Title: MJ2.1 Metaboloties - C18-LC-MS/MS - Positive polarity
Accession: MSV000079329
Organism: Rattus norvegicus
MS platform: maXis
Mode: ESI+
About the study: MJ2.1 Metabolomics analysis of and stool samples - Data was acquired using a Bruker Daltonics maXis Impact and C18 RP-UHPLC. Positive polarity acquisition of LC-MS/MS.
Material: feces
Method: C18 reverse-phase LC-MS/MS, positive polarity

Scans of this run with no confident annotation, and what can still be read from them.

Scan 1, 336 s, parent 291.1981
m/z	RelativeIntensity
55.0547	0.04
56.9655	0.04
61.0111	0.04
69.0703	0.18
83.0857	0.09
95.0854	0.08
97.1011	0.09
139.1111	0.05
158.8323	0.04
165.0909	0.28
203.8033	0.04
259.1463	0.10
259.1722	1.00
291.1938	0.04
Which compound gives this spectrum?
Neutral losses: CH4O to 259.1722. Small ions: 97.1011 C7H13+, 83.0857 C6H11+, 69.0703 C5H9+. Formula candidates: C15H31O3S+ 0.11. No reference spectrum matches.

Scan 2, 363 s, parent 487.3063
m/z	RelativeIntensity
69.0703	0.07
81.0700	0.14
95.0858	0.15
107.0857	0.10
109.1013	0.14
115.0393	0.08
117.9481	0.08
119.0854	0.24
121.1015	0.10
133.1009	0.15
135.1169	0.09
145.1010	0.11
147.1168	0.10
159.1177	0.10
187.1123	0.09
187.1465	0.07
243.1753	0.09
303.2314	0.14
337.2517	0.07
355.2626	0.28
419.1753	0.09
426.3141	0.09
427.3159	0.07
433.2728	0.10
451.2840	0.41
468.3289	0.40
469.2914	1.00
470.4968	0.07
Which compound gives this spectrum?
The ion is C29H43O6+. Likely class: Steroids and steroid derivatives. (p = 0.98).
Assigned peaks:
- 451.2840 = C29H39O4+ (loss of 2 H2O)
- 433.2728 = C29H37O3+ (loss of 3 H2O)
- 355.2626 = C24H35O2+
- 337.2517 = C24H33O+
- 303.2314 = C20H31O2+
- 243.1753 = C17H23O+
- 187.1123 = C13H15O+
- 159.1177 = C12H15+
- 147.1168 = C11H15+
- 145.1010 = C11H13+
- 135.1169 = C10H15+
- 133.1009 = C10H13+
- 121.1015 = C9H13+
- 119.0854 = C9H11+
- 115.0393 = C5H7O3+
- 109.1013 = C8H13+
- 107.0857 = C8H11+
- 95.0858 = C7H11+
- 81.0700 = C6H9+
- 69.0703 = C5H9+

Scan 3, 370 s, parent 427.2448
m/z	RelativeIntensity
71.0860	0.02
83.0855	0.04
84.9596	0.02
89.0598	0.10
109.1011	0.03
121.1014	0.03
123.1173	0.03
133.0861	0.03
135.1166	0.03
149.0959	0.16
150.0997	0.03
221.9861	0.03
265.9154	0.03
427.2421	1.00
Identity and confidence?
Small ions: 149.0959 C10H13O+, 135.1166 C10H15+, 133.0861 C6H13O3+, 123.1173 C9H15+, 121.1014 C9H13+, 109.1011 C8H13+, 89.0598 C4H9O2+, 83.0855 C6H11+, 71.0860 C5H11+. Often a marker: 133.0861 (polyethylene glycol unit), 89.0598 (polyethylene glycol unit); isomers are possible. Formula candidates: C21H35N2O7+ 0.16. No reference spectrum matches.

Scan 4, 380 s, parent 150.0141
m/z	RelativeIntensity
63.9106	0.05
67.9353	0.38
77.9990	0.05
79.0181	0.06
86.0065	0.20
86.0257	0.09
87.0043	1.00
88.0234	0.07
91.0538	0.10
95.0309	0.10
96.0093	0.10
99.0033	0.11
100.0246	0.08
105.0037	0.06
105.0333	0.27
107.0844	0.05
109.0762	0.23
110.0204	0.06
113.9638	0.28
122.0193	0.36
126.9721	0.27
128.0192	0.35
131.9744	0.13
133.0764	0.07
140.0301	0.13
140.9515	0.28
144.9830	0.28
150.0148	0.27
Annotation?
Neutral losses: CO to 122.0193. Small ions: 79.0181 C5H3O+. No confident formula. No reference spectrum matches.

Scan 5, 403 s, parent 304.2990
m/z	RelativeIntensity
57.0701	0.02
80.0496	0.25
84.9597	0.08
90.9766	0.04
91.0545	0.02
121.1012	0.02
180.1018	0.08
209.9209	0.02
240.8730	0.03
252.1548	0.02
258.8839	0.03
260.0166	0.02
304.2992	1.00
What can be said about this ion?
[M]+ of C21H38N: Cetylpyridinium, CCCCCCCCCCCCCCCC[n+]1ccccc1, or an isomer much like it.

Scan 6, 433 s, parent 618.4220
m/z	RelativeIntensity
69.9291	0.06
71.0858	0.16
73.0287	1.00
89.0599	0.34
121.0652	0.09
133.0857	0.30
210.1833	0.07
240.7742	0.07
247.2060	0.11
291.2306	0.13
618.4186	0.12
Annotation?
Likely formula C32H56O10 ([M+NH4]+, ion C32H60NO10+). (p = 0.86).
Structure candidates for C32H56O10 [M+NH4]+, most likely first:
- CCCCCCCCCc1ccc(OCCOCCOCCOCCOCCOCCOCCOCCOC=O)cc1 (in silico) 16%
- CCCCCCCCCc1ccc(OCCOCCOCCOCCOCCOCCOCCOCCC(=O)O)cc1 12%
- CCCCCCCCCc1ccc(OCCOCCOCCOCCOCCOCCOCCOCC(=O)OC)cc1 5%
- something else 67%
Assigned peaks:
- 618.4186 = C32H60NO10+ (precursor)
- 247.2060 = C17H27O+
- 133.0857 = C6H13O3+
- 121.0652 = C8H9O+
- 89.0599 = C4H9O2+
- 73.0287 = C3H5O2+
- 71.0858 = C5H11+

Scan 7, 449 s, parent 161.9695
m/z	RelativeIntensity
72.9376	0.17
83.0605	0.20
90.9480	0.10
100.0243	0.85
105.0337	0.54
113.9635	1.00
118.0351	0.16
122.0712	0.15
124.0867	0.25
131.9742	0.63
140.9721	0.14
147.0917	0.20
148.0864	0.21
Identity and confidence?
No confident formula. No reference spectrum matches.

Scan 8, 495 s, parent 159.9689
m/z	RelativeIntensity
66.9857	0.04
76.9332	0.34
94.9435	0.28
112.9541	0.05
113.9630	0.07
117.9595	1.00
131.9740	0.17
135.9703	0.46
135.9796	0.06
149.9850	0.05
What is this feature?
Reads as inorganic or metal-containing ion. (p = 0.80)

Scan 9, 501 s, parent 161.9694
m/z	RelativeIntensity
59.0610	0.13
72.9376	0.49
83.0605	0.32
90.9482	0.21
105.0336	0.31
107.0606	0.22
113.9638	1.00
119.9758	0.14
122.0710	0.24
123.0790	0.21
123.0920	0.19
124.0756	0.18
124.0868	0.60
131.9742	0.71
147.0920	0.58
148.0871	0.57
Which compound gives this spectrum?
No confident formula. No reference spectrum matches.

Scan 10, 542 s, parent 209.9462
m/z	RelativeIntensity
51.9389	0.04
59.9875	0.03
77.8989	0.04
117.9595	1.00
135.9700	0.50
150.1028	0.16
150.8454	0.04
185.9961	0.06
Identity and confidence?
Reads as inorganic or metal-containing ion. This scan alone may not settle the call. (p = 0.78)
